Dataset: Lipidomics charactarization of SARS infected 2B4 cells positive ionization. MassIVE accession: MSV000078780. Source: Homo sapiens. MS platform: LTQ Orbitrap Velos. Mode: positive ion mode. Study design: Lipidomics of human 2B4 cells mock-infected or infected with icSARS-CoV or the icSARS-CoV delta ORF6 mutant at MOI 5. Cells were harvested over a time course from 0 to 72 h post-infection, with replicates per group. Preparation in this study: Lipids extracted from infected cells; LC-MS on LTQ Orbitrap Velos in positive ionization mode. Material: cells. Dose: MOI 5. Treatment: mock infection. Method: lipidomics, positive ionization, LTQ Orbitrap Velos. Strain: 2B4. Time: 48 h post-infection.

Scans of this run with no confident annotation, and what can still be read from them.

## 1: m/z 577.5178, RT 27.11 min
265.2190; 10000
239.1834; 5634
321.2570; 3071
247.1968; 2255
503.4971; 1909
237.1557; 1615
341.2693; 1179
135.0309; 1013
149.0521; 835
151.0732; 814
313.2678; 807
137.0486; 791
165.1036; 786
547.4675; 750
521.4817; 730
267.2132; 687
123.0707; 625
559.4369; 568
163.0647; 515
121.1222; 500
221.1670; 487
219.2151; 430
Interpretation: The ion is C37H69O4+. This scan alone may not settle the call. Much of the strong signal is not assigned to this ion.

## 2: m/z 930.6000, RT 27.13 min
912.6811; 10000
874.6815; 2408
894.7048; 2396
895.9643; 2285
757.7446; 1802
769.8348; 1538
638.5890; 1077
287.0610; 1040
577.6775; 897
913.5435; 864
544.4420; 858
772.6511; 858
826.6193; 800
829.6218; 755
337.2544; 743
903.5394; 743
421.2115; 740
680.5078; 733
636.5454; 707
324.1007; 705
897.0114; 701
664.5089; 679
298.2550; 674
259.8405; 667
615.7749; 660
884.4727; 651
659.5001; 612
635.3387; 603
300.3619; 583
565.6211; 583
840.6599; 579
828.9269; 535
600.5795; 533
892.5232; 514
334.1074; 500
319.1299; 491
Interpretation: Tentative composition C49H89NO13P+. This scan alone may not settle the call. Much of the strong signal is not assigned to this ion.

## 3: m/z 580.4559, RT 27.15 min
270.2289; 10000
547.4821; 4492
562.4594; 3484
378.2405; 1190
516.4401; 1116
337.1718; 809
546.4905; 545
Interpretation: Tentative composition C34H62NO6+. This scan alone may not settle the call. Much of the strong signal is not assigned to this ion.

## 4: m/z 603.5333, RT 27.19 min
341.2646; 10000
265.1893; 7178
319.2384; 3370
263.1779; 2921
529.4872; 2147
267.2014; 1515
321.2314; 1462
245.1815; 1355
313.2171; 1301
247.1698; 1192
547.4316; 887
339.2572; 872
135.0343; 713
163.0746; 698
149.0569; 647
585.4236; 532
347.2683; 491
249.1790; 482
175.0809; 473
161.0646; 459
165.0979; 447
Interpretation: The ion is C39H71O4+. This scan alone may not settle the call. Much of the strong signal is not assigned to this ion.

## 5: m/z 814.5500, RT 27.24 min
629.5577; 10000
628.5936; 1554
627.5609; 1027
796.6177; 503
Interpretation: Tentatively the lipid PS 38:4 (C44H78NO10P, [M+H]+). What was isolated is the M+2 isotope of that ion. Confidence 0.51.

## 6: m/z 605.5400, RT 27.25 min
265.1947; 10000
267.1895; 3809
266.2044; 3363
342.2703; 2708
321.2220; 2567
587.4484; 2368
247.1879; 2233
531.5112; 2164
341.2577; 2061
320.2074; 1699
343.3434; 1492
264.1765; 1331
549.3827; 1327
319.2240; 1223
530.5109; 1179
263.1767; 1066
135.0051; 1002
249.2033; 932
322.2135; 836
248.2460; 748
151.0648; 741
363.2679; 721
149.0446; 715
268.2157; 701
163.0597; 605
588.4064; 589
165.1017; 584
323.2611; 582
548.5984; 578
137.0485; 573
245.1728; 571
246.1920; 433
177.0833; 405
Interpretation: Tentative composition C39H71O4+. What was isolated is the M+2 isotope of that ion.

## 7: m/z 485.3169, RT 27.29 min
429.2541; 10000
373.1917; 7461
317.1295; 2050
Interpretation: Tentative composition C30H46O3P+. Class: Benzene and substituted derivatives. Confidence 0.64.

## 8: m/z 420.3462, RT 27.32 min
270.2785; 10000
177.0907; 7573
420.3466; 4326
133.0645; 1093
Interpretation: Tentative composition C26H46NO3+. Class: Benzene and substituted derivatives. Confidence 0.79.
